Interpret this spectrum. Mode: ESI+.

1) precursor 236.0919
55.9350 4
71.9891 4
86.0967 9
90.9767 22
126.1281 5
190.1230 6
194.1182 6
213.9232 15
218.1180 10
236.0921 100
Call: No formula scored well. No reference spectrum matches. It comes off at 0.9 min.

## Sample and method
Mass spectrometer: Q Exactive
Sample: run type: pooled QC
Data set: Nicotine Feeding Response Metabolomics
Accession: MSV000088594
